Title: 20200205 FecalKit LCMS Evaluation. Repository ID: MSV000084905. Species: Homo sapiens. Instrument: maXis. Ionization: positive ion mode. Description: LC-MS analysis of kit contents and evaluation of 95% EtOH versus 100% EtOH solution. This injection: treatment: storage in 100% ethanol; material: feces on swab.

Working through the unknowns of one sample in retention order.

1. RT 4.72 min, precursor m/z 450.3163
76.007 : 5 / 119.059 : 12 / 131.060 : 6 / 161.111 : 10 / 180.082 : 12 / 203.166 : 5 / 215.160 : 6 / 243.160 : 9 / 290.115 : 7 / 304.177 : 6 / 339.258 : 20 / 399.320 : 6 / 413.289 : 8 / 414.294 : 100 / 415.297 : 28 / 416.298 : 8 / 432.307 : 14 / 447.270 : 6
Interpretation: Neutral losses: 2 H2O to 414.294. Fragments with one fitting formula: 131.060 C8H7N2+. Formula candidates: C25H44N3O2S+, score 0.11. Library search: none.

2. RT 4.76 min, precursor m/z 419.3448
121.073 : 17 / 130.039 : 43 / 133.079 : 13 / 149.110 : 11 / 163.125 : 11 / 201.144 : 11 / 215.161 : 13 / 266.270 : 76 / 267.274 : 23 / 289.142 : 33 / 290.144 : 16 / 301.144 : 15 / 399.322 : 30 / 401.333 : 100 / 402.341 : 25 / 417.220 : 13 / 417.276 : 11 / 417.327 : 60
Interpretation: Neutral losses: H2O to 401.333. Formula: undetermined. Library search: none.

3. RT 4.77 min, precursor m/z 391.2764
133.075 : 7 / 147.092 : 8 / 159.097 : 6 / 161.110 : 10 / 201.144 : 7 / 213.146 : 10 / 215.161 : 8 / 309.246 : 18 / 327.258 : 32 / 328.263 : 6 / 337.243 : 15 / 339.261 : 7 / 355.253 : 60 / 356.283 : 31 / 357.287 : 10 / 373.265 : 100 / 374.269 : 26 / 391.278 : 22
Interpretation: Neutral losses: H2O to 373.265, 2 H2O to 355.253, 3 H2O to 337.243, CH2O2 + H2O to 327.258. Formula: undetermined. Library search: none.

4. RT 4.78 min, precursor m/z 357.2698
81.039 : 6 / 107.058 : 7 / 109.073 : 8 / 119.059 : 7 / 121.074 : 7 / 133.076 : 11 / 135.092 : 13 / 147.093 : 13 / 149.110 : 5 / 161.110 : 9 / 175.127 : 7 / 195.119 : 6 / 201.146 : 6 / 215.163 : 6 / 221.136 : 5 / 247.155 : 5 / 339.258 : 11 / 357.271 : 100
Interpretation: Neutral losses: H2O to 339.258. Fragments with one fitting formula: 135.092 C8H11N2+, 133.076 C8H9N2+. Formula: undetermined. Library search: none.

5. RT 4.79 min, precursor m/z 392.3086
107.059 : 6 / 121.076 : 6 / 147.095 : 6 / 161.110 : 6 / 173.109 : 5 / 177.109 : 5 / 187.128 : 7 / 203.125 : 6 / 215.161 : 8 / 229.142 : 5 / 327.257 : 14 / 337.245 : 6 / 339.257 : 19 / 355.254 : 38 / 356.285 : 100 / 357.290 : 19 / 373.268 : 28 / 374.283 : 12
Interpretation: Neutral losses: 2 H2O to 356.285. Fragments with one fitting formula: 121.076 C7H9N2+. Formula: undetermined. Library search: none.

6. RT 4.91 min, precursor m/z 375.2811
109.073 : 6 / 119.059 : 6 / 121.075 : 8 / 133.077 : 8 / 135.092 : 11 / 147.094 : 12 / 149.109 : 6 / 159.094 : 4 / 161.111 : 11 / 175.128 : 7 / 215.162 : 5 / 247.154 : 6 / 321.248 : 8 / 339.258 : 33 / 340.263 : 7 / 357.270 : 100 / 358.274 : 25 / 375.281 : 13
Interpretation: Neutral losses: H2O to 357.270, 2 H2O to 339.258. Fragments with one fitting formula: 135.092 C8H11N2+. Formula: undetermined. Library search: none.

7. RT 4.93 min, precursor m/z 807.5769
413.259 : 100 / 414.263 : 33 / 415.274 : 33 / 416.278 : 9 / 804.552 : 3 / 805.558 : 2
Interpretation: The ion is C48H80NaO8+. This scan alone may not settle the call. Some main peaks are unassigned, so the spectrum may be mixed.

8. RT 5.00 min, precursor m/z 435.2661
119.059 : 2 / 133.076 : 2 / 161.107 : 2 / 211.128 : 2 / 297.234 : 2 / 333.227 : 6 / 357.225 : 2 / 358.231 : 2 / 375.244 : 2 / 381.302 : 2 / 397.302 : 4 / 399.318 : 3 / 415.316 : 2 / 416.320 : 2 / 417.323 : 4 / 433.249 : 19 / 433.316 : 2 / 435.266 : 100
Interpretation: Neutral losses: C2H4O2 to 375.244. Fragments with one fitting formula: 161.107 C10H13N2+, 133.076 C8H9N2+. Formula: undetermined. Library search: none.

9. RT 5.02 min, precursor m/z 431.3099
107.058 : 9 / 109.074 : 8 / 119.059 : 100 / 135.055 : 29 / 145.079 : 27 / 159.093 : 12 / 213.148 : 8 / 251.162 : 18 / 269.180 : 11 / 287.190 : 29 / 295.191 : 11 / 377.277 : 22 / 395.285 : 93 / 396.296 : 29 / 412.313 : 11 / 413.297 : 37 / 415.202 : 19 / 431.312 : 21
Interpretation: Neutral losses: H2O to 413.297, 2 H2O to 395.285, 3 H2O to 377.277. Formula: undetermined. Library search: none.

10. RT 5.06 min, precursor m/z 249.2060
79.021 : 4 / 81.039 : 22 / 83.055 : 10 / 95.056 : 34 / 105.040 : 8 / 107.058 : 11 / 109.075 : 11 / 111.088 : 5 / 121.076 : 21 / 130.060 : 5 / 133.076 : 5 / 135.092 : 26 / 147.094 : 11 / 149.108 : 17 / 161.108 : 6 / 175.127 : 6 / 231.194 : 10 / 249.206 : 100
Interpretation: Neutral losses: H2O to 231.194. Fragments with one fitting formula: 135.092 C8H11N2+, 133.076 C8H9N2+, 121.076 C7H9N2+. Formula: undetermined. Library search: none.

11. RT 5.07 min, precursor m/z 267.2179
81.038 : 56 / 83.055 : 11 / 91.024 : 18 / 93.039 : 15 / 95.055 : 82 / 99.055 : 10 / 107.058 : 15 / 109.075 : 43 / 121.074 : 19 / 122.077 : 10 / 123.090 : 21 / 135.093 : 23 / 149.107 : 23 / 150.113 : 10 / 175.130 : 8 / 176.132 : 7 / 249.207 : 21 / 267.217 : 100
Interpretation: Fragments with one fitting formula: 149.107 C9H13N2+, 109.075 C6H9N2+, 99.055 C4H7N2O+. Formula: undetermined. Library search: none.

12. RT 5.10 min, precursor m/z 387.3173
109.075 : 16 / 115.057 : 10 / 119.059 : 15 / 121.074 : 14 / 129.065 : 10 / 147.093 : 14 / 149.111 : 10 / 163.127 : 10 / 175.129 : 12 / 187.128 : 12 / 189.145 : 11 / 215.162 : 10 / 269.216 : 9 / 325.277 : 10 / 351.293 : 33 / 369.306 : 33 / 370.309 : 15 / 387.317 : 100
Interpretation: Neutral losses: H2O to 369.306, 2 H2O to 351.293. Fragments with one fitting formula: 129.065 C5H9N2O2+. Formula: undetermined. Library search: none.

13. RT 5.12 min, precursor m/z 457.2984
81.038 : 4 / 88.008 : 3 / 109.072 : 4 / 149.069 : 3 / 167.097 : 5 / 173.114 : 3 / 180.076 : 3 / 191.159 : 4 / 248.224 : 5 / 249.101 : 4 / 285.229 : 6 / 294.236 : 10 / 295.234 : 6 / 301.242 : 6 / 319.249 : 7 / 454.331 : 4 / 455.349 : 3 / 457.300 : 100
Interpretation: Formula: undetermined. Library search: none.

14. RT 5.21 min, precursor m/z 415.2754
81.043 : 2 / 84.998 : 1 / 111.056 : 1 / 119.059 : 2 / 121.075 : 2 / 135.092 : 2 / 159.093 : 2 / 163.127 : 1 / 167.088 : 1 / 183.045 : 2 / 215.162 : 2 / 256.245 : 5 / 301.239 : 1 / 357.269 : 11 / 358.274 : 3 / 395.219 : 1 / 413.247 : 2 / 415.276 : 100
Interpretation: Fragments with one fitting formula: 111.056 C5H7N2O+. Formula: undetermined. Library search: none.

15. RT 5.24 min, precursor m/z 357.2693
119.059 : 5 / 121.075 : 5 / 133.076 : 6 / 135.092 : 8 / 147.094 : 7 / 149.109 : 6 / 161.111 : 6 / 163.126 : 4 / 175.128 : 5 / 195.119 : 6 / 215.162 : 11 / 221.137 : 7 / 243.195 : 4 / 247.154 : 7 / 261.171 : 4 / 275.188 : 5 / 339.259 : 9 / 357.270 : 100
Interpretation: Fragments with one fitting formula: 135.092 C8H11N2+, 133.076 C8H9N2+. Formula: undetermined. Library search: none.

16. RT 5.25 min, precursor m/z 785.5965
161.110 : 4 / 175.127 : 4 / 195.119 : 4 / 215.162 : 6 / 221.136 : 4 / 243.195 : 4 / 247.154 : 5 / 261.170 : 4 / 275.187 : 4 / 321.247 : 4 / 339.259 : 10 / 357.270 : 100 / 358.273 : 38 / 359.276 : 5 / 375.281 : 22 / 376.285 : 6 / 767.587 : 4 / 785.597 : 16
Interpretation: Tentative composition C48H81O8+. Some main peaks are unassigned, so the spectrum may be mixed.

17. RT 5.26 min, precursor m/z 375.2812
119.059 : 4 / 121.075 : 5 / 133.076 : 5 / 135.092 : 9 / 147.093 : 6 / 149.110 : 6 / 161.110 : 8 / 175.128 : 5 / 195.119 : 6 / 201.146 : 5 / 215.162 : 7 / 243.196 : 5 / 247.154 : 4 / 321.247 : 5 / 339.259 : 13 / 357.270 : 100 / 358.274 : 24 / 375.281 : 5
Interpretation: Neutral losses: 2 H2O to 339.259. Fragments with one fitting formula: 135.092 C8H11N2+, 133.076 C8H9N2+. Formula: undetermined. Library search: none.

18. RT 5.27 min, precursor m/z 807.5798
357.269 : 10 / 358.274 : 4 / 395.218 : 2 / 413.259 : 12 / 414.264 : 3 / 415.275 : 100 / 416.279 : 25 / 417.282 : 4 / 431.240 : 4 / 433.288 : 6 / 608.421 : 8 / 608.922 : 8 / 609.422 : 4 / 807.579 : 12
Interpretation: The ion is C48H80NaO8+. This scan alone may not settle the call. Some main peaks are unassigned, so the spectrum may be mixed.

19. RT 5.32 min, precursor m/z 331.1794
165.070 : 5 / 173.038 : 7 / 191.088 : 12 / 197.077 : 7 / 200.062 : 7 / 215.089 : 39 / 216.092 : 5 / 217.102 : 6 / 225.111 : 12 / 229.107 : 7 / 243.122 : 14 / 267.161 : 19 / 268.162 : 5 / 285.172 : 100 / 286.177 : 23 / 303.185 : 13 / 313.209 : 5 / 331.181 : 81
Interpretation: Neutral losses: CH2O2 to 285.172, CH2O2 + H2O to 267.161. Formula: undetermined. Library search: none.

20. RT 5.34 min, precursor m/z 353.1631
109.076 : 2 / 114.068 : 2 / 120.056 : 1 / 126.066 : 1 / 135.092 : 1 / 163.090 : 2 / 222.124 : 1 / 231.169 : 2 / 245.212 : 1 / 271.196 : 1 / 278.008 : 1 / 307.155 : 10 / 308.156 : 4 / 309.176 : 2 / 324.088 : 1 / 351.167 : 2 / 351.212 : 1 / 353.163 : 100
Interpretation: Neutral losses: CH2O2 to 307.155. Fragments with one fitting formula: 109.076 C6H9N2+. Formula: undetermined. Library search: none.

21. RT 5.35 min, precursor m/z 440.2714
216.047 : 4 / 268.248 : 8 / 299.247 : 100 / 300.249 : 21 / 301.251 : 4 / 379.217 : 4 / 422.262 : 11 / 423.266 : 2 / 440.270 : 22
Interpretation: Formula: undetermined. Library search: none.

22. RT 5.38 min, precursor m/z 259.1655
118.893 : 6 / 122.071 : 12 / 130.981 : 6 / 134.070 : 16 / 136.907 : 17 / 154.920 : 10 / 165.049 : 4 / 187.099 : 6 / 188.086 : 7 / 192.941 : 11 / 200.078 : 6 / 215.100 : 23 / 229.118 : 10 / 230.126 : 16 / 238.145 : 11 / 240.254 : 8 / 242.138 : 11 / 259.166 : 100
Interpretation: Neutral losses: NH3 to 242.138. Fragments with one fitting formula: 122.071 C6H8N3+. Formula: undetermined. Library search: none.

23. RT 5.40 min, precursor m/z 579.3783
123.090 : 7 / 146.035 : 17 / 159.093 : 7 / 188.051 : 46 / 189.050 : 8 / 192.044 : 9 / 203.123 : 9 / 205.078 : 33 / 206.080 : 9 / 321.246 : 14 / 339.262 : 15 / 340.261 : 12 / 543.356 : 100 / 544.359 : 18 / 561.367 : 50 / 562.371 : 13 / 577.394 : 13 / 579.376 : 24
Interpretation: Neutral losses: H2O to 561.367, 2 H2O to 543.356. Formula: undetermined. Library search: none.

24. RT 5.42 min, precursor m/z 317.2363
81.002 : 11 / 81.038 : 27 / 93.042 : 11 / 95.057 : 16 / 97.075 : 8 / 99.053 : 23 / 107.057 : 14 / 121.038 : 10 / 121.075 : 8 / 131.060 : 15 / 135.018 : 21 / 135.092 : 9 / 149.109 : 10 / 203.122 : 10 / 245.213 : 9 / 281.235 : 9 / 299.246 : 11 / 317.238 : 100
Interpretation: Formula: undetermined. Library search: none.

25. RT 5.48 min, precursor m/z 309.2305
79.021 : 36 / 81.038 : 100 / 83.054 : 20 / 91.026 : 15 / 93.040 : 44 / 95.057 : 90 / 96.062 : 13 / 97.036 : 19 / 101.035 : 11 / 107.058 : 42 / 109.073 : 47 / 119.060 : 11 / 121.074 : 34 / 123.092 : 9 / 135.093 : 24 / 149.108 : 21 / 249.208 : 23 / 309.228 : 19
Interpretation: Neutral losses: C2H4O2 to 249.208. Fragments with one fitting formula: 123.092 C7H11N2+, 119.060 C7H7N2+. Formula: undetermined. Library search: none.
